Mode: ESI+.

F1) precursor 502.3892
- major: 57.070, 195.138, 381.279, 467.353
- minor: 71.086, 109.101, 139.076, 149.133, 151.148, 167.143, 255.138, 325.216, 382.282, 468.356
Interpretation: Likely formula C31H48O4 ([M+NH4]+, ion C31H52NO4+). Estimated probability 0.87. RT = 5.9 min.
Assigned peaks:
  m/z 57.070 C4H9+
  m/z 71.086 C5H11+
  m/z 109.101 C8H13+
  m/z 139.076 C8H11O2+
  m/z 149.133 C11H17+
  m/z 151.148 C11H19+
  m/z 167.143 C11H19O+
  m/z 195.138 C12H19O2+
  m/z 255.138 C17H19O2+
  m/z 467.353 C31H47O3+ (loss of H2O + NH3)

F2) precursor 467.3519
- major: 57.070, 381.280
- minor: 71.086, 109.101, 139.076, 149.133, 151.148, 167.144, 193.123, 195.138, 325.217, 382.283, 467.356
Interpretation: Tentative composition C31H47O3+. Estimated probability 0.81. RT = 5.9 min.
Assigned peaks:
  m/z 57.070 C4H9+
  m/z 71.086 C5H11+
  m/z 109.101 C8H13+
  m/z 139.076 C8H11O2+
  m/z 149.133 C11H17+
  m/z 151.148 C11H19+
  m/z 167.144 C11H19O+
  m/z 193.123 C12H17O2+
  m/z 195.138 C12H19O2+
  m/z 325.217 C22H29O2+ (loss of C9H18O)
  m/z 381.280 C26H37O2+ (loss of C5H10O)
  m/z 467.356 C31H47O3+ (precursor)

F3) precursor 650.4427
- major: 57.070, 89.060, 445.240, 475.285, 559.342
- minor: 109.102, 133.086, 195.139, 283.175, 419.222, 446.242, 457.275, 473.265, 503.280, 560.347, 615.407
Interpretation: Likely formula C40H56O6 ([M+NH4]+, ion C40H60NO6+). A better scan would help confirm this. Estimated probability 0.78. RT = 5.9 min.
Assigned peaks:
  m/z 57.070 C4H9+
  m/z 109.102 C8H13+
  m/z 195.139 C12H19O2+
  m/z 419.222 C27H31O4+
  m/z 475.285 C31H39O4+ (loss of C9H21NO2)
  m/z 615.407 C40H55O5+ (loss of H2O + NH3)

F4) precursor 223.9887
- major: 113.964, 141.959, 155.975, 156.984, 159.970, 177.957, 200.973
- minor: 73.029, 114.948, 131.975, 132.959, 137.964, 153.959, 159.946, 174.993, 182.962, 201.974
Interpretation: Reads as inorganic or metal-containing ion. Estimated probability 0.80. RT = 5.9 min

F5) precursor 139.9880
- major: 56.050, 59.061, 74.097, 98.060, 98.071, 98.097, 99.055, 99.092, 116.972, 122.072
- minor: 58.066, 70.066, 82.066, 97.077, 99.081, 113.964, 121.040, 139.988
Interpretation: Not annotated. RT = 5.9 min

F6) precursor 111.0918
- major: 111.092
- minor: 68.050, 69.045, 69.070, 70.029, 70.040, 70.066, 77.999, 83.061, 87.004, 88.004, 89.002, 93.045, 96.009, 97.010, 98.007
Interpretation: Ion formula C6H11N2+; adduct and structure open. A better scan would help confirm this. RT = 5.9 min

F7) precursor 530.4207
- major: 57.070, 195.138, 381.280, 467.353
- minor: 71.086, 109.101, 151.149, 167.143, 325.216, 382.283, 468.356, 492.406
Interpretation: Likely formula C33H52O4 ([M+NH4]+, ion C33H56NO4+). Estimated probability 0.88. RT = 5.9 min.
Assigned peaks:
  m/z 57.070 C4H9+
  m/z 71.086 C5H11+
  m/z 109.101 C8H13+
  m/z 151.149 C11H19+
  m/z 167.143 C11H19O+
  m/z 195.138 C12H19O2+
  m/z 467.353 C31H47O3+ (loss of C2H9NO)
  m/z 492.406 C30H54NO4+ (loss of C3H2)

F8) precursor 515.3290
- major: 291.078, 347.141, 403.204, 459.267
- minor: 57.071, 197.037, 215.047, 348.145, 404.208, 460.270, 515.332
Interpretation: Likely formula C31H47O4P ([M+H]+, ion C31H48O4P+). Estimated probability 0.82. RT = 5.9 min.
Assigned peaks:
  m/z 57.071 C4H9+
  m/z 197.037 C9H10O3P+
  m/z 215.047 C9H12O4P+
  m/z 291.078 C15H16O4P+
  m/z 347.141 C19H24O4P+ (loss of C12H24)
  m/z 403.204 C23H32O4P+ (loss of C8H16)
  m/z 459.267 C27H40O4P+ (loss of C4H8)
  m/z 515.332 C31H48O4P+ (precursor)

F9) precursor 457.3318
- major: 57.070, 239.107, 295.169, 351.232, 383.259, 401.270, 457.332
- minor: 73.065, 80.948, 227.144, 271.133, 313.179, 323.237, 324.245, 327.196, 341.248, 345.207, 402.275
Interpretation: Tentative composition C29H45O4+. Estimated probability 0.72. RT = 5.9 min.
Assigned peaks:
  m/z 57.070 C4H9+
  m/z 73.065 C4H9O+
  m/z 227.144 C16H19O+
  m/z 239.107 C16H15O2+
  m/z 271.133 C17H19O3+ (loss of C12H26O)
  m/z 313.179 C20H25O3+ (loss of C9H20O)
  m/z 323.237 C23H31O+ (loss of C6H14O3)
  m/z 327.196 C21H27O3+ (loss of C8H18O)
  m/z 341.248 C23H33O2+ (loss of C6H12O2)
  m/z 345.207 C21H29O4+ (loss of C8H16)
  m/z 383.259 C25H35O3+ (loss of C4H10O)
  m/z 401.270 C25H37O4+ (loss of C4H8)
  m/z 457.332 C29H45O4+ (precursor)

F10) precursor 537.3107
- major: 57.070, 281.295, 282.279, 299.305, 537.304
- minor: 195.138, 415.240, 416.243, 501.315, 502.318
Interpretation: Tentative composition C31H47NaO4P+. Another ion of the same compound would help confirm this. Much of the strong signal is not assigned to this ion. RT = 6.0 min

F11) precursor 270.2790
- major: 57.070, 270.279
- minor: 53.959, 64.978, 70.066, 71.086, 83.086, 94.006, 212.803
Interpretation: Likely formula C17H35NO ([M+H]+, ion C17H36NO+). Estimated probability 0.84. RT = 6.0 min.
Assigned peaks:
  m/z 57.070 C4H9+
  m/z 70.066 C4H8N+
  m/z 71.086 C5H11+ (loss of C12H25NO)
  m/z 83.086 C6H11+ (loss of C11H25NO)
  m/z 270.279 C17H36NO+ (precursor)

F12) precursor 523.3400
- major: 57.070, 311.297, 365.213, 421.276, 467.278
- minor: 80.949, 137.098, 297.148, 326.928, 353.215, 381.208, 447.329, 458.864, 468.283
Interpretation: Tentative composition C31H48NaO5+. Another ion of the same compound would help confirm this. Estimated probability 0.76. RT = 6.0 min.
Assigned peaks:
  m/z 57.070 C4H9+
  m/z 421.276 C28H37O3+ (loss of C3H11NaO2)
  m/z 447.329 C31H43O2+ (loss of H5NaO3)
  m/z 467.278 C27H40NaO5+ (loss of C4H8)

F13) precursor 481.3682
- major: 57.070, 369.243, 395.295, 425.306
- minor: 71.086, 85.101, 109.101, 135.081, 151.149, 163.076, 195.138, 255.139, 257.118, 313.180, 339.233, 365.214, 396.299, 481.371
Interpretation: Likely formula C32H48O3 ([M+H]+, ion C32H49O3+). Estimated probability 0.85. RT = 6.0 min.
Assigned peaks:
  m/z 57.070 C4H9+
  m/z 71.086 C5H11+
  m/z 85.101 C6H13+
  m/z 109.101 C8H13+
  m/z 135.081 C9H11O+
  m/z 151.149 C11H19+
  m/z 163.076 C10H11O2+
  m/z 195.138 C12H19O2+
  m/z 255.139 C17H19O2+
  m/z 257.118 C16H17O3+
  m/z 313.180 C20H25O3+ (loss of C12H24)
  m/z 339.233 C23H31O2+ (loss of C9H18O)
  m/z 369.243 C24H33O3+ (loss of C8H16)
  m/z 395.295 C27H39O2+ (loss of C5H10O)
  m/z 425.306 C28H41O3+ (loss of C4H8)
  m/z 481.371 C32H49O3+ (precursor)

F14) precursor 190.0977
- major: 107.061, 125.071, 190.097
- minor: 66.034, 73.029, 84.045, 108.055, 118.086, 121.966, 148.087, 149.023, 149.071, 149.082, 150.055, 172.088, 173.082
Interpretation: Likely formula C10H11N3O ([M+H]+, ion C10H12N3O+). Estimated probability 0.71. RT = 6.0 min.
Candidates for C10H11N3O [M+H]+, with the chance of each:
  12% Cc1cc(C)n2c(=O)cc(C)nc2n1 (in silico)
  88% none of these
Assigned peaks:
  m/z 66.034 C4H4N+ (loss of C6H8N2O)
  m/z 84.045 C4H6NO+ (loss of C6H6N2)
  m/z 107.061 C6H7N2+ (loss of C4H5NO)
  m/z 108.055 C5H6N3+ (loss of C5H6O)
  m/z 125.071 C6H9N2O+ (loss of C4H3N)
  m/z 148.087 C8H10N3+ (loss of C2H2O)
  m/z 149.071 C8H9N2O+ (loss of C2H3N)
  m/z 172.088 C10H10N3+ (loss of H2O)
  m/z 190.097 C10H12N3O+ (precursor)

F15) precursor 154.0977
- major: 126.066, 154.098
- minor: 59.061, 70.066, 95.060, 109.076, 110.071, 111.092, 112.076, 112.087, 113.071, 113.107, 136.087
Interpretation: Likely formula C7H11N3O ([M+H]+, ion C7H12N3O+). Estimated probability 0.85. RT = 6.0 min.
Candidates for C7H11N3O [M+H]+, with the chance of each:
  23% N-Acetylhistamine, CC(=O)NCCc1c[nH]cn1
  77% none of these
Assigned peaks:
  m/z 59.061 C2H7N2+ (loss of C5H5NO)
  m/z 70.066 C4H8N+ (loss of C3H4N2O)
  m/z 95.060 C5H7N2+ (loss of C2H5NO)
  m/z 109.076 C6H9N2+ (loss of CH3NO)
  m/z 110.071 C5H8N3+ (loss of C2H4O)
  m/z 111.092 C6H11N2+ (loss of HNCO)
  m/z 112.076 C6H10NO+ (loss of CH2N2)
  m/z 112.087 C5H10N3+ (loss of C2H2O)
  m/z 113.071 C5H9N2O+ (loss of C2H3N)
  m/z 126.066 C5H8N3O+ (loss of C2H4)
  m/z 136.087 C7H10N3+ (loss of H2O)
  m/z 154.098 C7H12N3O+ (precursor)

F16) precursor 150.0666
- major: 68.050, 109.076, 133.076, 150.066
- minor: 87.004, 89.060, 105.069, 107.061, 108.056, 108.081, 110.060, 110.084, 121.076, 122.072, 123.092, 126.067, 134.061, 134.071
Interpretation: Tentative composition C7H8N3O+. RT = 6.0 min

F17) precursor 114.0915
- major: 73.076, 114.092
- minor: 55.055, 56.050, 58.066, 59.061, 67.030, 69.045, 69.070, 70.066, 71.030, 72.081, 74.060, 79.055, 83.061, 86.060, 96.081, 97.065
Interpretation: Likely formula C6H11NO ([M+H]+, ion C6H12NO+). Estimated probability 0.77. RT = 6.0 min.
Candidates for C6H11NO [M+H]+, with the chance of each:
  22% Caprolactam, OC1=NCCCCC1
  7% 3-iminohexan-2-one, CCCC(=N)C(C)=O
  4% 4-iminohexan-2-one, CCC(=N)CC(C)=O
  67% none of these
Assigned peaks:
  m/z 55.055 C4H7+ (loss of C2H5NO)
  m/z 56.050 C3H6N+ (loss of C3H6O)
  m/z 58.066 C3H8N+ (loss of C3H4O)
  m/z 69.070 C5H9+ (loss of CH3NO)
  m/z 70.066 C4H8N+ (loss of C2H4O)
  m/z 72.081 C4H10N+ (loss of C2H2O)
  m/z 74.060 C3H8NO+ (loss of C3H4)
  m/z 79.055 C6H7+ (loss of H2O + NH3)
  m/z 86.060 C4H8NO+ (loss of C2H4)
  m/z 96.081 C6H10N+ (loss of H2O)
  m/z 97.065 C6H9O+ (loss of NH3)
  m/z 114.092 C6H12NO+ (precursor)

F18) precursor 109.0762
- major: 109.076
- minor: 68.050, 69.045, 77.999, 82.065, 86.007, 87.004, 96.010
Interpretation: Ion formula C6H9N2+; adduct and structure open. RT = 6.0 min

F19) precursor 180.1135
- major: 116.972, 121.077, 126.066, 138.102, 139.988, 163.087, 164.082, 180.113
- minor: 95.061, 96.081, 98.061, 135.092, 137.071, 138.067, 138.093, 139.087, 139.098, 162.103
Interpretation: Tentative composition C9H14N3O+. Estimated probability 0.81. RT = 6.1 min.
Assigned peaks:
  m/z 95.061 C5H7N2+ (loss of C4H7NO)
  m/z 96.081 C6H10N+ (loss of C3H4N2O)
  m/z 98.061 C5H8NO+ (loss of C4H6N2)
  m/z 121.077 C7H9N2+ (loss of C2H5NO)
  m/z 126.066 C5H8N3O+ (loss of C4H6)
  m/z 135.092 C8H11N2+ (loss of CH3NO)
  m/z 137.071 C7H9N2O+ (loss of C2H5N)
  m/z 138.067 C6H8N3O+ (loss of C3H6)
  m/z 138.102 C7H12N3+ (loss of C2H2O)
  m/z 139.087 C7H11N2O+ (loss of C2H3N)
  m/z 162.103 C9H12N3+ (loss of H2O)
  m/z 163.087 C9H11N2O+ (loss of NH3)
  m/z 164.082 C8H10N3O+ (loss of CH4)
  m/z 180.113 C9H14N3O+ (precursor)

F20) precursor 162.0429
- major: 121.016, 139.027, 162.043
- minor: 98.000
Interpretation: Probably not a sample metabolite as such: calcium adduct ion, CaC2H10N4O2+. Estimated probability 0.67. RT = 6.1 min

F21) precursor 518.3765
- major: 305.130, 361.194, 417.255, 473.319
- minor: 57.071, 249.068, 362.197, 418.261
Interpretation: Mass differences fit C2H7N to 473.319. Low-mass fragments fit 57.071 C4H9+. Candidate ion formulas, none certain: C31H53NO3P+ (79% of fragment height). RT = 6.1 min

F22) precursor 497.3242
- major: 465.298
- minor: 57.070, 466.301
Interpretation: Mass differences fit CH4O to 465.298. Low-mass fragments fit 57.070 C4H9+. RT = 6.1 min

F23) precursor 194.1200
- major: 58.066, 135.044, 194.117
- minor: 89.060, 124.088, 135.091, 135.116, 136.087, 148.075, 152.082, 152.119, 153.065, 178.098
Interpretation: Likely formula C11H15NO2 ([M+H]+, ion C11H16NO2+). Estimated probability 0.88. RT = 6.1 min.
Assigned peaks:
  m/z 58.066 C3H8N+ (loss of C8H8O2)
  m/z 135.044 C8H7O2+ (loss of C3H9N)
  m/z 135.116 C10H15+ (loss of CHNO2)
  m/z 148.075 C9H10NO+ (loss of C2H6O)
  m/z 194.117 C11H16NO2+ (precursor)

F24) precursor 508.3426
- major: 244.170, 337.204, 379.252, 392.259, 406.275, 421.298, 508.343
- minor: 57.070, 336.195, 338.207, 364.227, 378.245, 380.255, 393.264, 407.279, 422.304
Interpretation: Likely formula C32H45NO4 ([M+H]+, ion C32H46NO4+). Estimated probability 0.73. RT = 6.1 min.
Assigned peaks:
  m/z 57.070 C4H9+
  m/z 244.170 C16H22NO+
  m/z 336.195 C22H26NO2+ (loss of C10H20O2)
  m/z 337.204 C22H27NO2+•
  m/z 364.227 C24H30NO2+ (loss of C8H16O2)
  m/z 378.245 C25H32NO2+ (loss of C7H14O2)
  m/z 379.252 C25H33NO2+•
  m/z 392.259 C26H34NO2+ (loss of C6H12O2)
  m/z 406.275 C27H36NO2+ (loss of C5H10O2)
  m/z 421.298 C28H39NO2+•
  m/z 508.343 C32H46NO4+ (precursor)

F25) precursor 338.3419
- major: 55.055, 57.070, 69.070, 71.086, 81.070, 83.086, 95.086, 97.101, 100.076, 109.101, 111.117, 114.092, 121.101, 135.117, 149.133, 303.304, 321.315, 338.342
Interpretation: Likely formula C22H43NO ([M+H]+, ion C22H44NO+). Class: Fatty Acyls. Estimated probability 0.95. RT = 6.1 min.
Assigned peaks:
  m/z 55.055 C4H7+
  m/z 57.070 C4H9+
  m/z 69.070 C5H9+
  m/z 71.086 C5H11+
  m/z 81.070 C6H9+
  m/z 83.086 C6H11+
  m/z 95.086 C7H11+
  m/z 97.101 C7H13+
  m/z 100.076 C5H10NO+
  m/z 109.101 C8H13+
  m/z 111.117 C8H15+
  m/z 114.092 C6H12NO+
  m/z 121.101 C9H13+
  m/z 135.117 C10H15+
  m/z 149.133 C11H17+ (loss of C11H27NO)
  m/z 303.304 C22H39+ (loss of H2O + NH3)
  m/z 321.315 C22H41O+ (loss of NH3)
  m/z 338.342 C22H44NO+ (precursor)

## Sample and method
Source given for the study: environmental samples
Instrument: Q Exactive
Preparation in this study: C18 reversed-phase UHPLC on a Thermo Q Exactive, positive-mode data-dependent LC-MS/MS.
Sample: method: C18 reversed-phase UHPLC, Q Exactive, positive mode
Data set: EMP 500 Metabolomics
